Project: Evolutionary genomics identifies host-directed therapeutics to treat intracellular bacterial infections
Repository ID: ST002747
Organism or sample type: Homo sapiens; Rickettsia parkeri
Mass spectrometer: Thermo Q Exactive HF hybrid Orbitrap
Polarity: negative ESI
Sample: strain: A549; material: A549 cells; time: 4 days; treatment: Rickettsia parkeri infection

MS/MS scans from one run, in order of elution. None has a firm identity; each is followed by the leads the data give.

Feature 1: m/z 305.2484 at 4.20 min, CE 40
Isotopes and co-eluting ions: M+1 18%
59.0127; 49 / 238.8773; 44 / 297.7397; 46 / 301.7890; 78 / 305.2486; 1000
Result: Best ion formula, uncertain: C20H33O2-. This scan alone may not settle the call.

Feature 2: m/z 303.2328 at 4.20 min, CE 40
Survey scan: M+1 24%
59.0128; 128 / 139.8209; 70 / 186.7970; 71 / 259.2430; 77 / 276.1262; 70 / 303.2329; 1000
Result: Best ion formula, uncertain: C20H31O2-. This scan alone may not settle the call.

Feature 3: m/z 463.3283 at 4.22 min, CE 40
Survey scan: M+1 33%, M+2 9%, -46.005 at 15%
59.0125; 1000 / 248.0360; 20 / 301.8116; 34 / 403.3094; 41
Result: Best ion formula, uncertain: C24H47O8-. This scan alone may not settle the call.

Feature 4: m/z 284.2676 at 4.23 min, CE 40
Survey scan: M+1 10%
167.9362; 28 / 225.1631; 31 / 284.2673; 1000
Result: Best ion formula, uncertain: C18H35O2-. What was isolated is the M+1 isotope of that ion.

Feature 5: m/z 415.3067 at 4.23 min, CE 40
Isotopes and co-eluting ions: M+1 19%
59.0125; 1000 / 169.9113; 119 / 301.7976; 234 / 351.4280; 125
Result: Best ion formula, uncertain: C23H43O6-.

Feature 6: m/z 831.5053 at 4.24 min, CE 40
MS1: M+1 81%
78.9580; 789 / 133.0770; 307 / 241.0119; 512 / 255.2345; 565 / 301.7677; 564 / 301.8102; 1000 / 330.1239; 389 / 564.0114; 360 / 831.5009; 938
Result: Best ion formula, uncertain: C43H76O13P-. This scan alone may not settle the call.

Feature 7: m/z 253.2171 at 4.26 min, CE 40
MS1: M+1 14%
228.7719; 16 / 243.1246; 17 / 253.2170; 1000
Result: Best ion formula, uncertain: C16H29O2-. This scan alone may not settle the call.

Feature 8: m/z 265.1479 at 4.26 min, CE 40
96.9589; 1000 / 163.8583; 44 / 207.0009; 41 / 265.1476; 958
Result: Best ion formula, uncertain: C12H25O4S-.

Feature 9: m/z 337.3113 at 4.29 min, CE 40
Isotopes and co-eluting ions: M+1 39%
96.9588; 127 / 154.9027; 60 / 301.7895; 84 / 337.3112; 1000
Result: Best ion formula, uncertain: C22H41O2-. This scan alone may not settle the call.

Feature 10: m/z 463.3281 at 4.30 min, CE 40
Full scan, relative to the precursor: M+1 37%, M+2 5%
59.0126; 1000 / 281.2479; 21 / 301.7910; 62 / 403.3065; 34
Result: Best ion formula, uncertain: C24H47O8-. This scan alone may not settle the call.

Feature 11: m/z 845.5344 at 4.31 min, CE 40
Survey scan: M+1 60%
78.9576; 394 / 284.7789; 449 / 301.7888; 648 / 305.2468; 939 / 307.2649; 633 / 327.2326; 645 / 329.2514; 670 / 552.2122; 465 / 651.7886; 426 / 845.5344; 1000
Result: Best ion formula, uncertain: C48H78O10P-.

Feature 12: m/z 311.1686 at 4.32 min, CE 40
52.9985; 33 / 63.0694; 33 / 68.8847; 47 / 183.0110; 427 <C8H7O3S- (C9H20 lost)> / 301.8002; 59 / 311.1684; 1000 <precursor>
Result: Best ion formula, uncertain: C17H27O3S-.
Candidates for C17H28O3S [M-H]-, with the chance of each: 4-undecan-3-ylbenzenesulfonic acid, CCCCCCCCC(CC)c1ccc(S(=O)(=O)O)cc1 (0.25); C11-LAS, CCCCCCC(CCCC)c1ccc(S(=O)(=O)O)cc1 (0.07); none of these (0.68)

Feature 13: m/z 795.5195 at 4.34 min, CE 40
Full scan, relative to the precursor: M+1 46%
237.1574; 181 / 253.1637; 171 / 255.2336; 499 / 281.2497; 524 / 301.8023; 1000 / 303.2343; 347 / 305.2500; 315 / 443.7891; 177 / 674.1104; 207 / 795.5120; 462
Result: Best ion formula, uncertain: C44H76O10P-.

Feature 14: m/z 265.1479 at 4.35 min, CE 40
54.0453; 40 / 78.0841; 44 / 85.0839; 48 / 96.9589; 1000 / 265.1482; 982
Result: Best ion formula, uncertain: C12H25O4S-.

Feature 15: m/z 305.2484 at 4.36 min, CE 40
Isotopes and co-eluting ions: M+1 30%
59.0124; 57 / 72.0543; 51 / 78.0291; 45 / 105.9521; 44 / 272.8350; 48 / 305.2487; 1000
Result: Best ion formula, uncertain: C20H33O2-. This scan alone may not settle the call.

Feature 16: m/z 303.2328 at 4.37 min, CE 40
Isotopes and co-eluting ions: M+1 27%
59.0126; 95 / 259.2433; 102 <C19H31- (CO2 lost)> / 303.2320; 1000 <precursor>
Result: Ion C20H31O2-, likely [M-H]- of C20H32O2; structure open. This scan alone may not settle the call.

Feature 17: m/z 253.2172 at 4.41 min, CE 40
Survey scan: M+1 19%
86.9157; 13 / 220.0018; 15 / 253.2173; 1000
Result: Best ion formula, uncertain: C16H29O2-. This scan alone may not settle the call.

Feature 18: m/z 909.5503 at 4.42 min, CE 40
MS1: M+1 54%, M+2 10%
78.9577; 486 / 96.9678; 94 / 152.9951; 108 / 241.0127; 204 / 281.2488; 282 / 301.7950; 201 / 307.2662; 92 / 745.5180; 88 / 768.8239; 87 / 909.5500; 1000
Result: The ion is C49H82O13P-.

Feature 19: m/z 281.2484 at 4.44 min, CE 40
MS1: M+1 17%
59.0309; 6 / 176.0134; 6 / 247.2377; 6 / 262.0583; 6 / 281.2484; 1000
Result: Best ion formula, uncertain: C18H33O2-. This scan alone may not settle the call.

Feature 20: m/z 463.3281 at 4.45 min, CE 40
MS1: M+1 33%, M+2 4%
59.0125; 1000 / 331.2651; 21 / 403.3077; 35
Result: The ion is C24H47O8-.

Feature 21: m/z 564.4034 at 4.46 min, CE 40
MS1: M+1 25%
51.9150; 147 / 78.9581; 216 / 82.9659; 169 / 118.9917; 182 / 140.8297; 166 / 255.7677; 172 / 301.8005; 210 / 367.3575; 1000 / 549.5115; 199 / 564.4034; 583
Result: Best ion formula, uncertain: C29H59NO7P-. This scan alone may not settle the call.

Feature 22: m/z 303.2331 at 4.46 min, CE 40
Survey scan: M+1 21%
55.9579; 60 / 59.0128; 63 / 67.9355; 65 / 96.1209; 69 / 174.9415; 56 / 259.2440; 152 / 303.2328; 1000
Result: Best ion formula, uncertain: C20H31O2-. May be an in-source fragment.

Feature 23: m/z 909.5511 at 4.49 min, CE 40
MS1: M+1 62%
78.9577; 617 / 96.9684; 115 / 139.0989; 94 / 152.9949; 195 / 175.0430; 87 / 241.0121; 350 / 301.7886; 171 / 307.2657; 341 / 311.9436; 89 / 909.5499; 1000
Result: Best ion formula, uncertain: C49H82O13P-. This scan alone may not settle the call.

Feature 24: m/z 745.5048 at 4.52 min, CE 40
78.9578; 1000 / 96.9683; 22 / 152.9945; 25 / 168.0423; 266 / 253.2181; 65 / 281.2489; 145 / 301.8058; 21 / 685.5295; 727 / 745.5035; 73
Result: The ion is C40H74O10P-. This scan alone may not settle the call. The spectrum may be mixed.

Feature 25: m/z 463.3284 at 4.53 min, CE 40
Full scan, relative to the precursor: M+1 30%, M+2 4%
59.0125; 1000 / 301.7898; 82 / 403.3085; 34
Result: Best ion formula, uncertain: C24H47O8-. This scan alone may not settle the call.

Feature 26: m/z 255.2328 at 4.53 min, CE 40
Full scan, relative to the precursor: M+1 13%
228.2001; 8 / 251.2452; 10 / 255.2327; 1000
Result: Best ion formula, uncertain: C16H31O2-. This scan alone may not settle the call.

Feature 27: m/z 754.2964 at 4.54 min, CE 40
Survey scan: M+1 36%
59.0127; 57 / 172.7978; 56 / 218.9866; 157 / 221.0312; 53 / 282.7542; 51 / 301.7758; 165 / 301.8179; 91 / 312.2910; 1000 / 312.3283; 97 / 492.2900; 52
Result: No confident formula. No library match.

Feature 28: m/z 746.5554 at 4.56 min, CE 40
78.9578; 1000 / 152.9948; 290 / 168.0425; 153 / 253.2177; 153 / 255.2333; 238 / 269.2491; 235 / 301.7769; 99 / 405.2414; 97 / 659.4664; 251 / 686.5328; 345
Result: The ion is C40H78N2O8P-. What was isolated is the M+1 isotope of that ion. The spectrum may be mixed.

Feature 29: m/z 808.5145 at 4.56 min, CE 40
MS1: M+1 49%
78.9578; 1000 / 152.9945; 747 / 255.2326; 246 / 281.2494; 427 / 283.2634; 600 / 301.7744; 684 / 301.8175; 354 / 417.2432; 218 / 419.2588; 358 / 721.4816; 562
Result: The ion is C44H75NO10P-.

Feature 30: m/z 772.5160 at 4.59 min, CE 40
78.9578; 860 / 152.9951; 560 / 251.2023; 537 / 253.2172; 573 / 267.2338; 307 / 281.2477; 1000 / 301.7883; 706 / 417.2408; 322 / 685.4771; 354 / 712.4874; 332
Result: Ion C41H75NO10P-, likely [M-H]- of C41H76NO10P; structure open.

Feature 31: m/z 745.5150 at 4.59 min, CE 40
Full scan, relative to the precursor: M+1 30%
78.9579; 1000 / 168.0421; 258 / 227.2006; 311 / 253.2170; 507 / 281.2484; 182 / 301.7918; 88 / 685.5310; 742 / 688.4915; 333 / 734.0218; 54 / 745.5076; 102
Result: Best ion formula, uncertain: C39H74N2O9P-.

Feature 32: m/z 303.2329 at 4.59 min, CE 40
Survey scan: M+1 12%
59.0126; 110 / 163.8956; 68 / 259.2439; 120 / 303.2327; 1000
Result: Best ion formula, uncertain: C20H31O2-. May be an in-source fragment.

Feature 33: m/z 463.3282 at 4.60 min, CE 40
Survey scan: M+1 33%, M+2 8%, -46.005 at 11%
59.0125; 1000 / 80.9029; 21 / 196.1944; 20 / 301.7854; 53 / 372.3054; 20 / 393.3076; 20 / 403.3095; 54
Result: Best ion formula, uncertain: C24H47O8-. This scan alone may not settle the call.

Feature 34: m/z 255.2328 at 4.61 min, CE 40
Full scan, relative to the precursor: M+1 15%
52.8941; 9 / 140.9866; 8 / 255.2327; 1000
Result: Best ion formula, uncertain: C16H31O2-. This scan alone may not settle the call.
